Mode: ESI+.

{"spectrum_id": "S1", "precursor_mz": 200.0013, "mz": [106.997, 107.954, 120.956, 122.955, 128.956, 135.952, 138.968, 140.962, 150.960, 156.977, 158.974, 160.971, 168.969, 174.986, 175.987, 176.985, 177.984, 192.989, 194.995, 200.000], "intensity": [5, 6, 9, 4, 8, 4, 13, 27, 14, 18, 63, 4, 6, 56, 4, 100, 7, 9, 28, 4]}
Reads as inorganic or metal-containing ion. Confidence 0.80. RT = 0.1 min

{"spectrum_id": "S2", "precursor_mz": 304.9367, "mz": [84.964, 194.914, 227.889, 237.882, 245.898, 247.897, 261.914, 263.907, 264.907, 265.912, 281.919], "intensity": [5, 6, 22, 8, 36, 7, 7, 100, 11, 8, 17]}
Reads as inorganic or metal-containing ion. Confidence 0.80. RT = 0.1 min

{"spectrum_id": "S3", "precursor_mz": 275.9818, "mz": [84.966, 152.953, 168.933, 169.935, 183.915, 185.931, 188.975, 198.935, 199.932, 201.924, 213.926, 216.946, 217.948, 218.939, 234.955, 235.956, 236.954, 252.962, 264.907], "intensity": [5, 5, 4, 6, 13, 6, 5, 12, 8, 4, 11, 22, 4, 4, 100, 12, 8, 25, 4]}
Reads as inorganic or metal-containing ion. Confidence 0.80. RT = 0.2 min

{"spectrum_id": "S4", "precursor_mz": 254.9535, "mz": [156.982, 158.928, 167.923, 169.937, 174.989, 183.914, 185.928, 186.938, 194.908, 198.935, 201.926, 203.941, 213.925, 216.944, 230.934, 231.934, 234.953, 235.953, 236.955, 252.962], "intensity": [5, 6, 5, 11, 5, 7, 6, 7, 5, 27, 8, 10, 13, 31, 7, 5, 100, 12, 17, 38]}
Reads as inorganic or metal-containing ion. Confidence 0.80. RT = 0.2 min

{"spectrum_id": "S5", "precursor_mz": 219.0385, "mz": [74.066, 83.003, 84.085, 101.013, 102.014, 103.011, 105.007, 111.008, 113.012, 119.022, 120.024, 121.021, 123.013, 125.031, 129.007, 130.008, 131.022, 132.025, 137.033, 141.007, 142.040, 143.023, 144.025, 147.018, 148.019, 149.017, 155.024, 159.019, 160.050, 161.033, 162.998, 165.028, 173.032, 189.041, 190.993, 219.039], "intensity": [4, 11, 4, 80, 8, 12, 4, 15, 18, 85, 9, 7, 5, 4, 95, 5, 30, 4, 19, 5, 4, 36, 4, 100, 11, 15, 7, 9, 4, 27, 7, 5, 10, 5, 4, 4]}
Mass differences fit CH2O2 to 173.032. Tentative formulas, best first: C5H7N4O6+, score 0.08. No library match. RT = 0.3 min

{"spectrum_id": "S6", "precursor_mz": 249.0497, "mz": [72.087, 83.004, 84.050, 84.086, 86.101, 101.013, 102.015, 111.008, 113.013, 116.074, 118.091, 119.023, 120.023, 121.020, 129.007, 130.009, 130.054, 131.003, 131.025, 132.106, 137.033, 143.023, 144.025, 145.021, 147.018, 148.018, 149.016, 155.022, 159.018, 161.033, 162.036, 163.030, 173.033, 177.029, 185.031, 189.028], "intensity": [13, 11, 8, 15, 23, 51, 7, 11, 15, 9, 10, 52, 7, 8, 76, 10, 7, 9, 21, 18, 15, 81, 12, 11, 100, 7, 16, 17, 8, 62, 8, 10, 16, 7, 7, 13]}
Likely calcium adduct ion: CaC11H14N2Cl+. Confidence 0.58. RT = 0.4 min

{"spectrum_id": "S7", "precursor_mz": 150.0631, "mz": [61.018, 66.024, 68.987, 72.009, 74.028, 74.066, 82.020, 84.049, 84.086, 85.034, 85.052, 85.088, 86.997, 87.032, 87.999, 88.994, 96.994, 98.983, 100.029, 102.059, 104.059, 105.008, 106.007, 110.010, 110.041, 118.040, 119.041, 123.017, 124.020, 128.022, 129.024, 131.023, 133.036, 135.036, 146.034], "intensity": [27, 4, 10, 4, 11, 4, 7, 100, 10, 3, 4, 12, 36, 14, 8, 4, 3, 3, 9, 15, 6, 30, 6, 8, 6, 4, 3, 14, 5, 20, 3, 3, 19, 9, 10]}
Mass differences fit NH3 to 133.036, CH4S to 102.059. No formula scored well. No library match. RT = 0.4 min

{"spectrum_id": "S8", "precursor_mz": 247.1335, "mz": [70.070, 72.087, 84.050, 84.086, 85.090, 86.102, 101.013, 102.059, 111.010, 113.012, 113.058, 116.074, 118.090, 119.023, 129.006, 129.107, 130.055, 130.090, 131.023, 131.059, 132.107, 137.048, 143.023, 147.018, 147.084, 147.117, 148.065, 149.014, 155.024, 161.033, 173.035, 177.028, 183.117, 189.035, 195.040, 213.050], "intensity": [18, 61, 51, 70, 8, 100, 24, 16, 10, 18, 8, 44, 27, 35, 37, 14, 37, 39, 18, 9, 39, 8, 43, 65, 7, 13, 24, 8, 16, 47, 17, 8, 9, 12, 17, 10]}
Ion formula probably C15H19O3+. This spectrum alone may not be enough to confirm it. Some main peaks are unassigned, so the spectrum may be mixed. RT = 0.4 min

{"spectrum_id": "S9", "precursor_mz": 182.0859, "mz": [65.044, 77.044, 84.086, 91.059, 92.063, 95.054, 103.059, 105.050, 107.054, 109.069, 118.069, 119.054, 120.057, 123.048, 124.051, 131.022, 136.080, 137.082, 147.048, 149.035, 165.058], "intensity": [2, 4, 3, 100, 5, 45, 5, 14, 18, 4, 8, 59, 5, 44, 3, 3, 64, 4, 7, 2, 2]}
Mass differences fit CH2O2 to 136.080, C2H5NO2 to 107.054. Tentative formulas, best first: C6H16NO3S+, score 0.90. The first would be C6H15NO3S as [M+H]+. Assuming C6H16NO3S+: fragment formulas: 147.048 C6H11O2S+, 136.080 C5H14NOS+, 123.048 C4H11O2S+, 119.054 C5H11OS+, 118.069 C5H12NS+, 107.054 C4H11OS+, 103.059 C5H11S+, 91.059 C4H11S+. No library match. RT = 0.4 min

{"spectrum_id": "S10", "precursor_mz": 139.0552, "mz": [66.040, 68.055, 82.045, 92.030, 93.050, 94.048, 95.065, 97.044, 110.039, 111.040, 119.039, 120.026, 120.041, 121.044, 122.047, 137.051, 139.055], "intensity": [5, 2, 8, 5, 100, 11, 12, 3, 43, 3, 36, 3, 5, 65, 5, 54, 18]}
Mass differences fit H2O to 121.044, CO2 to 95.065, CH2O2 to 93.050. No formula scored well. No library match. RT = 0.5 min

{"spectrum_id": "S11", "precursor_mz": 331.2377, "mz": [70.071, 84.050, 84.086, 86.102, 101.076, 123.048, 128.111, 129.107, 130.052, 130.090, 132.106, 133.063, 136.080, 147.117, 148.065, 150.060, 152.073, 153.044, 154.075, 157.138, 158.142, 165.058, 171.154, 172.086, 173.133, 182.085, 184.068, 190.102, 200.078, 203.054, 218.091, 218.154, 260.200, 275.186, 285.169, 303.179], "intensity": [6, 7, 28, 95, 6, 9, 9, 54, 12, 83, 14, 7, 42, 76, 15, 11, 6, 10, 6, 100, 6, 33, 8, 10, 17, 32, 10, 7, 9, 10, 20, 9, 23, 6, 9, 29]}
Likely formula C15H30N4O4 ([M+H]+, ion C15H31N4O4+). Some main peaks are unassigned, so the spectrum may be mixed. RT = 0.5 min

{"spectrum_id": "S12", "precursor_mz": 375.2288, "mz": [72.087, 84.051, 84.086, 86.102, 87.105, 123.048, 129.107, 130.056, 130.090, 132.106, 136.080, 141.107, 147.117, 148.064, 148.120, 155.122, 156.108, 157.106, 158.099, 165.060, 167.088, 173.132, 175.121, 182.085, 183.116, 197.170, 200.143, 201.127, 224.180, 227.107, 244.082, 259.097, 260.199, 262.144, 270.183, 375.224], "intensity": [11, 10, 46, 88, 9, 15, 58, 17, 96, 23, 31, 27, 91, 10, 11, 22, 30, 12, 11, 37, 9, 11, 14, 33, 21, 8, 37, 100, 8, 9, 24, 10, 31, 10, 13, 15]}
Ion formula probably C16H31N4O6+. A better scan would help confirm this. Some main peaks are unassigned, so the spectrum may be mixed. RT = 0.6 min

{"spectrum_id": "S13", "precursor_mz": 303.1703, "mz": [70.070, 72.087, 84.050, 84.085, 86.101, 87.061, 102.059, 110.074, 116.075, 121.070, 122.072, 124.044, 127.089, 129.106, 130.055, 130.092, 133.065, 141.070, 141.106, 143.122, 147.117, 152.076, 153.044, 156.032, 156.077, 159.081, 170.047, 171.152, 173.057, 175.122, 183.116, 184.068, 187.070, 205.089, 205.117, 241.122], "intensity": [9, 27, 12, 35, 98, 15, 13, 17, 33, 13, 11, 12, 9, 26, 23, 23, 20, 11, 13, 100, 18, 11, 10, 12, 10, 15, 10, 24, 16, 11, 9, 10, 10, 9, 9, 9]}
No formula scored well. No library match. RT = 0.7 min

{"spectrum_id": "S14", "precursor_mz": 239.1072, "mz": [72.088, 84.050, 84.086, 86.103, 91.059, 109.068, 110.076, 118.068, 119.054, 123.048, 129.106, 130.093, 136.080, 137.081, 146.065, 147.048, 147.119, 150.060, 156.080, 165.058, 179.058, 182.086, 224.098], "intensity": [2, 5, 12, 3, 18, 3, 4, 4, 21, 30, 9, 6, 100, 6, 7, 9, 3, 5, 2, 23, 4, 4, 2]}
Tentative formulas, best first: C8H19N2O4S+, score 0.57. The first would be C8H18N2O4S as [M+H]+. Assuming C8H19N2O4S+: assigned ions: 182.086 C6H16NO3S+, 165.058 C6H13O3S+, 150.060 C5H12NO2S+, 147.048 C6H11O2S+, 146.065 C6H12NOS+, 136.080 C5H14NOS+, 123.048 C4H11O2S+, 119.054 C5H11OS+, 91.059 C4H11S+. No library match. RT = 0.7 min

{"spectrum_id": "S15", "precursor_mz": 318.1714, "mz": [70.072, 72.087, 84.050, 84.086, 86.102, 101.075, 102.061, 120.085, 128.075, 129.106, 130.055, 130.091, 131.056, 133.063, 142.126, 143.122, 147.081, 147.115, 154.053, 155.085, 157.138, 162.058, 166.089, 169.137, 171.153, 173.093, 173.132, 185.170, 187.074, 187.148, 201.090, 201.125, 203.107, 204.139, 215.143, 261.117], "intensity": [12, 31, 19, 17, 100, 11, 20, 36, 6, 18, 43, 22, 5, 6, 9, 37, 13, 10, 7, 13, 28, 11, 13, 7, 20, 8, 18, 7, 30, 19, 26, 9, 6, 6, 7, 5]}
Ion formula probably C13H24N3O6+. A better scan would help confirm this. Some main peaks are unassigned, so the spectrum may be mixed. RT = 0.8 min

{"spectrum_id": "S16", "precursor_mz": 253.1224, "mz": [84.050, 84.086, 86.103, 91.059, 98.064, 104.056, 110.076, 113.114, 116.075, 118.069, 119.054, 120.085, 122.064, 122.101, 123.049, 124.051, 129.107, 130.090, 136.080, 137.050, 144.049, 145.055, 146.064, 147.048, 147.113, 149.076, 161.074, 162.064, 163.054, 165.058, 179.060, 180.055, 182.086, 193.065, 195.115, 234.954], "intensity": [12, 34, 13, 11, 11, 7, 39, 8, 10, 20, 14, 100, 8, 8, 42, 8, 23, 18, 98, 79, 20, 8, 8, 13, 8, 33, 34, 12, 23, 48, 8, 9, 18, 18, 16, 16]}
Tentative formulas, best first: C9H21N2O4S+, score 0.09. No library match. RT = 0.8 min

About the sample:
Species: Mus musculus
Mass spectrometer: impact
Study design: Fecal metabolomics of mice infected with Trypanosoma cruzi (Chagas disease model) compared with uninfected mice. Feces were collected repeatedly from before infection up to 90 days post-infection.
Sample metadata: treatment: Trypanosoma cruzi infection (CL+Luc); material: feces; infection phase: post; extract: 50% methanol; latitude and longitude as deposited: 32.84 N, 117.26 W; time: day 17 post-infection; health: Chagas disease (infected); method: LC-MS C18 positive ESI, maXis Impact
